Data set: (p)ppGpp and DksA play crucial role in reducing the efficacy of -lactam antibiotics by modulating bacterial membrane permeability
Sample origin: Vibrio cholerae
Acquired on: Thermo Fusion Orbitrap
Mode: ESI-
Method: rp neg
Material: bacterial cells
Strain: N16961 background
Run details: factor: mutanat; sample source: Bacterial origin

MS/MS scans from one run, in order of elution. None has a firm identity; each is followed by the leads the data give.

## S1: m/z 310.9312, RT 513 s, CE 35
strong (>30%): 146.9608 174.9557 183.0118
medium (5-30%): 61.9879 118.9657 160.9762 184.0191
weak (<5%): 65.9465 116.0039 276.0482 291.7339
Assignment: Likely inorganic or metal-containing ion. The spectrum may be mixed.

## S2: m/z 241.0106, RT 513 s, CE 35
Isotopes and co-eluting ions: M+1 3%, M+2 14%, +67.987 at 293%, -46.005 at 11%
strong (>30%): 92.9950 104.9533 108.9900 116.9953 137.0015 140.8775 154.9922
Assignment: Tentative composition C6H4F7O2-. A better scan would help confirm this.
Peaks: 92.9950: C3F3- | 108.9900: C3F3O- | 116.9953: C5F3- | 137.0015: C5HF4- | 154.9922: C5F5- (loss of CH4F2O2)

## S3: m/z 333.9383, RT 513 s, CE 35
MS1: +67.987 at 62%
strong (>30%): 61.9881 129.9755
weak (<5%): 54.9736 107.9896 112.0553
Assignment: Reads as salt cluster ion (C4H4NO11Na4-).

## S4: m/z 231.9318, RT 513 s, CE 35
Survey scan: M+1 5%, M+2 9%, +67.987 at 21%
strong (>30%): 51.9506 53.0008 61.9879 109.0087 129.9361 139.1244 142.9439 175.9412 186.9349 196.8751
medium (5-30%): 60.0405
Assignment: Likely inorganic or metal-containing ion. A better scan would help confirm this.

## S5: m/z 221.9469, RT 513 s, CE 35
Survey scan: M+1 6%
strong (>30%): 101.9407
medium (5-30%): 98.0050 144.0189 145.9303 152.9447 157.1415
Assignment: Likely inorganic or metal-containing ion.

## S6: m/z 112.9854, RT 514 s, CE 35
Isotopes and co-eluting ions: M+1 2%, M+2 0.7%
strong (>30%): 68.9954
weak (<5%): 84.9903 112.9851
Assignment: [M-H]- of C2HF3O2, probably Trifluoroacetic acid, O=C(O)C(F)(F)F.
Structure candidates for C2HF3O2 [M-H]-, most likely first: 0.81 Trifluoroacetic acid, O=C(O)C(F)(F)F | 0.19 not listed
Peaks: 68.9954: CF3- (loss of CO2) | 112.9851: C2F3O2- precursor

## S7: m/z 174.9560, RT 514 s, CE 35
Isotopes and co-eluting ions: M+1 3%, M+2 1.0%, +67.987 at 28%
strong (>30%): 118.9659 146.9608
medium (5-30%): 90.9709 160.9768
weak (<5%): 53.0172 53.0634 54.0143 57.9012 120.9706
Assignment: Reads as calcium adduct ion (CaC3H3O6-).

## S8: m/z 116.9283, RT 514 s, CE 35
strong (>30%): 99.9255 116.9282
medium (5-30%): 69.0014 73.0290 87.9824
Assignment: Likely inorganic or metal-containing ion.

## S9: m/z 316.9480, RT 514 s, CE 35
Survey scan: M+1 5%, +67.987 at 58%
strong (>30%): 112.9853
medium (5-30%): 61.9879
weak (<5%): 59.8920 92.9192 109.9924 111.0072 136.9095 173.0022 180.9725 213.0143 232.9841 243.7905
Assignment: Likely inorganic or metal-containing ion.

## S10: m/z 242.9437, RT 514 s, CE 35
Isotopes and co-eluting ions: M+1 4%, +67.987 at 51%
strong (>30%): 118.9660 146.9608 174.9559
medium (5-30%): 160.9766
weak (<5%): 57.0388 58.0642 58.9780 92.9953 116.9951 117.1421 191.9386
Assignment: Likely inorganic or metal-containing ion. A better scan would help confirm this.

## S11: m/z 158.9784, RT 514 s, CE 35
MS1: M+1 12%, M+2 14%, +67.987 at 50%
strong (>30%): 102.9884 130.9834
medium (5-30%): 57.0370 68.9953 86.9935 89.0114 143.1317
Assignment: Reads as magnesium adduct ion (MgC3H3O6-). A better scan would help confirm this.

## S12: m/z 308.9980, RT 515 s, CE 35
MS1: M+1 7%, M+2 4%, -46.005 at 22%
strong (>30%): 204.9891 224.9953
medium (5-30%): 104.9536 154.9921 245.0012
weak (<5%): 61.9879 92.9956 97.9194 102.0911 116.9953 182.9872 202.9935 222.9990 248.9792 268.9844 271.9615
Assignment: Tentative composition C7H5F7NaO4-. This ion alone may not settle the call.
Peaks: 182.9872: C6F5O- | 224.9953: C6H3F5NaO2- (loss of CH2F2O2) | 245.0012: C6H4F6NaO2- (loss of CHFO2) | 248.9792: C7F7O2- (loss of H5NaO2)

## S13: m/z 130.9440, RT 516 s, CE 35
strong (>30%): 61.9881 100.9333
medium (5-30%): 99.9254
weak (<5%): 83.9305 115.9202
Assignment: Likely inorganic or metal-containing ion.

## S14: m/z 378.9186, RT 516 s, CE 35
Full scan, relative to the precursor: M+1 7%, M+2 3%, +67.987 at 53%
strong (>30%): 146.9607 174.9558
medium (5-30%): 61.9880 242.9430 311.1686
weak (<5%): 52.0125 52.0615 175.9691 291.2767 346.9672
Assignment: Likely inorganic or metal-containing ion.

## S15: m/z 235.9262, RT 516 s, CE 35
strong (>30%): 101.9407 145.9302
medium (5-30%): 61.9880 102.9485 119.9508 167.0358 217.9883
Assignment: Likely inorganic or metal-containing ion.

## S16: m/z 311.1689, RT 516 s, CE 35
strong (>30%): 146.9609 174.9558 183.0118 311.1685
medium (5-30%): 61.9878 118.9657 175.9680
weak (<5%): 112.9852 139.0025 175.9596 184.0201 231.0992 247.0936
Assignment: Tentative composition C17H27O3S-. This spectrum alone may not be enough to confirm it. Much of the strong signal is not assigned to this ion. The spectrum may be mixed.

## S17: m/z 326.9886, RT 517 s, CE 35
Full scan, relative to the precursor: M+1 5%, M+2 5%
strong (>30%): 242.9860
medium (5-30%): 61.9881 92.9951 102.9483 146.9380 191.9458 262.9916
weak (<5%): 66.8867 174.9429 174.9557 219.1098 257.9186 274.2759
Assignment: Likely inorganic or metal-containing ion.

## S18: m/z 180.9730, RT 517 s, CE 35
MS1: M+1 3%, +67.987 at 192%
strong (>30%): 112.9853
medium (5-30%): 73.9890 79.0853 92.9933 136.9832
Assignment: [M-H+HCOONa]- of C2HF3O2, probably Trifluoroacetic acid, O=C(O)C(F)(F)F. This ion alone may not settle the call.
Peaks: 112.9853: C2F3O2- (loss of CHNaO2) | 136.9832: C2HF3NaO2- (loss of CO2)

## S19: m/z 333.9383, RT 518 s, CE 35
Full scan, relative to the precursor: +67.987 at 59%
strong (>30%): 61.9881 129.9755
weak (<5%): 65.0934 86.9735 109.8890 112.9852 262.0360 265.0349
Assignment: Reads as salt cluster ion (C4H4NO11Na4-).
